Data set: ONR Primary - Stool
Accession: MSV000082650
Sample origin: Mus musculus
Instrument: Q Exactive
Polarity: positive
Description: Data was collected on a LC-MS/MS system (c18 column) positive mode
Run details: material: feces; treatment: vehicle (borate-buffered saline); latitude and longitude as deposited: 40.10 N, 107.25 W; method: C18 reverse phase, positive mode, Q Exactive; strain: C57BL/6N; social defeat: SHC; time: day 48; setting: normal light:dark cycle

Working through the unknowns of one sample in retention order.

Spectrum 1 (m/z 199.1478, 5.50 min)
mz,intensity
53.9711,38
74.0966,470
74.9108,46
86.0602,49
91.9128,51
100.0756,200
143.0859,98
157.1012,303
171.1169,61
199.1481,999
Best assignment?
Ion formula C15H19+; adduct and structure open. A better scan would help confirm this.

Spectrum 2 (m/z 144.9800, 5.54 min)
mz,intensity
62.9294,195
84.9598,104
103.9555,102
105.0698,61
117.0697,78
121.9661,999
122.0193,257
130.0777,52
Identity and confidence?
Likely inorganic or metal-containing ion.

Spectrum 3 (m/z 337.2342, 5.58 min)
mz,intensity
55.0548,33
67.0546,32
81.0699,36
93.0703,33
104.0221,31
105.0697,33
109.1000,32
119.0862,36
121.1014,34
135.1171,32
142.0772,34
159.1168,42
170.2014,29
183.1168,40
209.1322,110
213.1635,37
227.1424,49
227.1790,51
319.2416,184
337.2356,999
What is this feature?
Fragments with one fitting formula: 135.1171 C10H15+, 121.1014 C9H13+, 119.0862 C9H11+, 105.0697 C8H9+, 93.0703 C7H9+, 81.0699 C6H9+, 67.0546 C5H7+, 55.0548 C4H7+.

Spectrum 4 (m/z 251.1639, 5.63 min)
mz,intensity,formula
57.0703,754,C4H9+ (C11H14O3 lost)
67.0548,41,C5H7+ (C10H16O3 lost)
81.0699,154,C6H9+ (C9H14O3 lost)
95.0856,71,C7H11+ (C8H12O3 lost)
109.1012,58,C8H13+ (C7H10O3 lost)
135.0801,53,C9H11O+ (C6H12O2 lost)
139.0390,232,C7H7O3+ (C8H16 lost)
195.1013,999,C11H15O3+ (C4H8 lost)
251.1631,846,C15H23O3+ precursor
Best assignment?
Tentatively 3,5-Di-Tert-Butyl-4-Hydroxybenzoic Acid, CC(C)(C)c1cc(C(=O)O)cc(C(C)(C)C)c1O (C15H22O3, [M+H]+).
Possible structures for C15H22O3 [M+H]+ (probability): 3,5-Di-Tert-Butyl-4-Hydroxybenzoic Acid, CC(C)(C)c1cc(C(=O)O)cc(C(C)(C)C)c1O (70%); other (30%)

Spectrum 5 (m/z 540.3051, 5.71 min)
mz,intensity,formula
86.0965,217,C5H12N+
104.1069,999,C5H14NO+
146.9817,221,C2H5NaO4P+
481.2350,281,
482.2326,41,
515.1232,41,
Annotation?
C26H48NNaO7P+; most likely C26H48NO7P as [M+Na]+. No structure assigned. Class: Glycerophospholipids.

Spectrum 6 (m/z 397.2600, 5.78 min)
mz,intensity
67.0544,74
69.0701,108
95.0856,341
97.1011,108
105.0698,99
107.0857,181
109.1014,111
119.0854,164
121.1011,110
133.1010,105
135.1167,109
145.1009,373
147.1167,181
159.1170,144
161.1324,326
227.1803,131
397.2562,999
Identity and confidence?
Fragments with one fitting formula: 161.1324 C12H17+, 159.1170 C12H15+, 147.1167 C11H15+, 145.1009 C11H13+, 135.1167 C10H15+, 133.1010 C10H13+, 121.1011 C9H13+, 119.0854 C9H11+, 109.1014 C8H13+, 107.0857 C8H11+, 105.0698 C8H9+, 97.1011 C7H13+, 95.0856 C7H11+, 69.0701 C5H9+, 67.0544 C5H7+.

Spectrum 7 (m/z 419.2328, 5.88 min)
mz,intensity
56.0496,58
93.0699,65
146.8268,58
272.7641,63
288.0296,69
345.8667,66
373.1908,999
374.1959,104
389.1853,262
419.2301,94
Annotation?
Losses from the precursor: C2H6O to 373.1908. Ranked ion formulas (unconfirmed): C26H31N2O3+ (score 0.52, explains 60%). The first would be C26H30N2O3 as [M+H]+. Under C26H31N2O3+: fragment formulas: 389.1853 C24H25N2O3+, 373.1908 C24H25N2O2+, 93.0699 C7H9+, 56.0496 C3H6N+.

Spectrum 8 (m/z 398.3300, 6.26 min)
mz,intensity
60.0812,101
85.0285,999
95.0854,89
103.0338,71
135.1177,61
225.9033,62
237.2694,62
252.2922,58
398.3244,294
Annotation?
Fragments with one fitting formula: 95.0854 C7H11+, 85.0285 C4H5O2+, 60.0812 C3H10N+.

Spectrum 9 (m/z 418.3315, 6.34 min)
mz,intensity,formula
121.0647,999,C8H9O+
138.0913,538,C8H12NO+
348.0352,52,
418.3308,102,C26H44NO3+ precursor
What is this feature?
C26H44NO3+; most likely C26H43NO3 as [M+H]+. No structure assigned.

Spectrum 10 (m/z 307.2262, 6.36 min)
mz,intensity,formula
67.0545,89,C5H7+
81.0698,102,C6H9+
93.0701,118,C7H9+
95.0855,408,C7H11+
107.0855,215,C8H11+
109.1013,216,C8H13+ (C11H18O3 lost)
119.0855,694,C9H11+ (C10H20O3 lost)
121.1009,217,C9H13+ (C10H18O3 lost)
133.1008,206,C10H13+ (C9H18O3 lost)
145.1012,999,C11H13+ (C8H18O3 lost)
147.1171,192,C11H15+ (C8H16O3 lost)
149.1324,431,C11H17+ (C8H14O3 lost)
161.1325,200,C12H17+ (C7H14O3 lost)
167.0885,597,
177.1644,96,C13H21+ (C6H10O3 lost)
199.1483,186,
201.1638,105,C15H21+ (C4H10O3 lost)
213.1633,229,C16H21+ (C3H10O3 lost)
215.1796,92,C16H23+ (C3H8O3 lost)
227.1794,121,C17H23+ (C2H8O3 lost)
248.1427,264,
277.2169,115,C18H29O2+ (CH2O lost)
What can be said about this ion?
C19H31O3+; most likely C19H30O3 as [M+H]+. No structure assigned.
Possible structures for C19H30O3 [M+H]+ (probability): Oxandrolone, CC12COC(=O)CC1CCC1C2CCC2(C)C1CCC2(C)O (11%); CC12CCC(O)CC1CCC1C2CCC2(C)C(O)C(=O)CC12 (11%); CC(=O)OC1CCC2(C)C(CCC3C(C=O)C(C)CCC32)C1 (7%); CC12CCC(=O)OC1CCC1C2CCC2(C)C1CCC2(C)O (5%); 3beta-Hydroxy-homo-17a-oxa-5alpha-androstan-17-one, CC12CCC3C(CCC4CC(O)CCC43C)C1CCC(=O)O2 (4%); other (62%)

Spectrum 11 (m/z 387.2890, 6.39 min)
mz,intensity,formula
55.0547,66,C4H7+
93.0699,74,C7H9+
95.0856,102,C7H11+
105.0701,111,C8H9+
107.0852,90,C8H11+
109.1014,73,C8H13+
115.0751,92,C6H11O2+
121.1010,72,C9H13+
131.0851,71,C10H11+
133.1013,89,C10H13+
147.1174,140,C11H15+
159.1168,290,C12H15+
161.1327,66,C12H17+
163.1484,70,C12H19+
199.1482,114,C15H19+ (C10H20O3 lost)
215.1786,315,C16H23+ (C9H16O3 lost)
227.1803,87,C17H23+ (C8H16O3 lost)
241.1960,124,C18H25+ (C7H14O3 lost)
337.2531,127,C24H33O+ (CH6O2 lost)
355.2653,208,
369.2793,999,C25H37O2+ (H2O lost)
387.2881,130,C25H39O3+ precursor
Best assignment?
[M+H-2H2O]+ of C25H42O5; a weak lead is Cholic Acid, Methyl Ester, COC(=O)CCC(C)C1CCC2C3C(O)CC4CC(O)CCC4(C)C3CC(O)C12C or something close to it.

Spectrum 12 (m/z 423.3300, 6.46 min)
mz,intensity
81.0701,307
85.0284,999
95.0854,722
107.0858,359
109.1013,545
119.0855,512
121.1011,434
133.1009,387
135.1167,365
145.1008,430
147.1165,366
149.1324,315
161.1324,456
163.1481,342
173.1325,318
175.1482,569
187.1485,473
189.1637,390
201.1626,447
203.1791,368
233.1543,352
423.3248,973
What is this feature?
Fragments with one fitting formula: 173.1325 C13H17+, 163.1481 C12H19+, 161.1324 C12H17+, 149.1324 C11H17+, 147.1165 C11H15+, 145.1008 C11H13+, 135.1167 C10H15+, 133.1009 C10H13+, 121.1011 C9H13+, 119.0855 C9H11+, 109.1013 C8H13+, 107.0858 C8H11+, 95.0854 C7H11+, 85.0284 C4H5O2+, 81.0701 C6H9+.

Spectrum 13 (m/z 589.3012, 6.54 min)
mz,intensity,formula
58.0055,43,
59.0722,43,
62.0048,54,
180.1017,530,C10H14NO2+
299.1373,190,C14H21NO6+•
301.1541,999,C17H21N2O3+
581.7155,61,
What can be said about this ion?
C33H41N4O6+; most likely C33H40N4O6 as [M+H]+. No structure assigned. Class: Tetrapyrroles and derivatives.
Possible structures for C33H40N4O6 [M+H]+ (probability): C=CC1=C(C)C(Cc2[nH]c(Cc3[nH]c(CC4NC(=O)C(C)=C4C=C)c(C)c3CCC(=O)O)c(CCC(=O)O)c2C)NC1=O (30%); C=CC1=C(C)C(Cc2[nH]c(Cc3[nH]c(CC4NC(=O)C(C=C)=C4C)c(C)c3CCC(=O)O)c(CCC(=O)O)c2C)NC1=O (in silico) (3%); other (67%)

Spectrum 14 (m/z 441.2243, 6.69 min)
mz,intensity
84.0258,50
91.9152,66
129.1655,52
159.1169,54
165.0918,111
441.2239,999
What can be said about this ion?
Likely COCC(Cc1ccc(OC)c(OC)c1)C(COC)Cc1ccc(OC)c(OC)c1 (C24H34O6, [M+Na]+).

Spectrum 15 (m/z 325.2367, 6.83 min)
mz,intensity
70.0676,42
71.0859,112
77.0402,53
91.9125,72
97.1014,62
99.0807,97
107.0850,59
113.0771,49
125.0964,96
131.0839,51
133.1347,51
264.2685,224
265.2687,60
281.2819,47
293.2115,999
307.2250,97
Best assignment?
Losses from the precursor: CH4O to 293.2115. Ranked ion formulas (unconfirmed): C19H33O4+ (score 0.95, explains 48%). The first would be C19H32O4 as [M+H]+. Under C19H33O4+: main product ions: 293.2115 C18H29O3+, 125.0964 C8H13O+, 107.0850 C8H11+, 99.0807 C6H11O+, 97.1014 C7H13+, 71.0859 C5H11+.
